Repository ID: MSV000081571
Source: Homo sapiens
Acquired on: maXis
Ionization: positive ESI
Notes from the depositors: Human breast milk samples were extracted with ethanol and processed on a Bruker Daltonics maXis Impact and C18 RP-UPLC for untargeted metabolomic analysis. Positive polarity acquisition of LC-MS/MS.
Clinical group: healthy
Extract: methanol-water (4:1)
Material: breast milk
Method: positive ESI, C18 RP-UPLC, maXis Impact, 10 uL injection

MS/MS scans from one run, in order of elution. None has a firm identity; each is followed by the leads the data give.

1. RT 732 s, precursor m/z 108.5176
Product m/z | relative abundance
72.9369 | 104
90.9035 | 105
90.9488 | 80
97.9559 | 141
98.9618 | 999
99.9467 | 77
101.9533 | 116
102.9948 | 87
Reads as inorganic or metal-containing ion. Confidence 0.80.

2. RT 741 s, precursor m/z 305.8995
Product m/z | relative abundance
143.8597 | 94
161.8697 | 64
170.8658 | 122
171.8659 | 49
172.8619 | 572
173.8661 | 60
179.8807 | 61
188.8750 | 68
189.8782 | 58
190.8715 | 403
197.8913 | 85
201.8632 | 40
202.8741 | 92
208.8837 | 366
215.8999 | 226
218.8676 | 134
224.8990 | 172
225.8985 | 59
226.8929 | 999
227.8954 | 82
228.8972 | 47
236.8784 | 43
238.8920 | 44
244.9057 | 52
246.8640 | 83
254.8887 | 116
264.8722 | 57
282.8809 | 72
Reads as inorganic or metal-containing ion. Confidence 0.80.

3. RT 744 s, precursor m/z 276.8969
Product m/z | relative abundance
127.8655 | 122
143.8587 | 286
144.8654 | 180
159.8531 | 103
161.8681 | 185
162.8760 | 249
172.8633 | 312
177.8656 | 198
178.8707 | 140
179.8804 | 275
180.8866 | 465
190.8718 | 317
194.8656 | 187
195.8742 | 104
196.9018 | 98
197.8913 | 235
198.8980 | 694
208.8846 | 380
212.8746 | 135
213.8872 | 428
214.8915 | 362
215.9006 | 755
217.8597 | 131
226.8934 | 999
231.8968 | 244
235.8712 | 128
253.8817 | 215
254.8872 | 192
Reads as inorganic or metal-containing ion. Confidence 0.80.

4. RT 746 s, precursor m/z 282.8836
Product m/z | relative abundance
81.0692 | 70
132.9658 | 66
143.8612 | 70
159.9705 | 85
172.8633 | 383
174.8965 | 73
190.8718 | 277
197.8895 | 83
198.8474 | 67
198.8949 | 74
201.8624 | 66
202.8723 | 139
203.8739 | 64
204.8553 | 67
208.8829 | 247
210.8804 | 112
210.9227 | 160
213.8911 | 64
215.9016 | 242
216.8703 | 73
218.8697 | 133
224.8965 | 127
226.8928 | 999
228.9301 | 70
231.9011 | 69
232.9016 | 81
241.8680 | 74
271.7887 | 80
Reads as inorganic or metal-containing ion. Confidence 0.65.

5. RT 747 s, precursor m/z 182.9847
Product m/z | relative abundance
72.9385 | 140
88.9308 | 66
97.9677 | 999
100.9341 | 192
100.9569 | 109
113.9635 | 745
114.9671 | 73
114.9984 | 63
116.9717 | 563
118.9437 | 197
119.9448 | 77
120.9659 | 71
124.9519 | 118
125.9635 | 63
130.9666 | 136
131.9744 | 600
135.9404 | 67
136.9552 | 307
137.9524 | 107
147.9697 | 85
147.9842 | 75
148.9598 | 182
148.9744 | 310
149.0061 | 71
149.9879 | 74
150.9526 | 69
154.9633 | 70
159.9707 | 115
Reads as inorganic or metal-containing ion. Confidence 0.80.
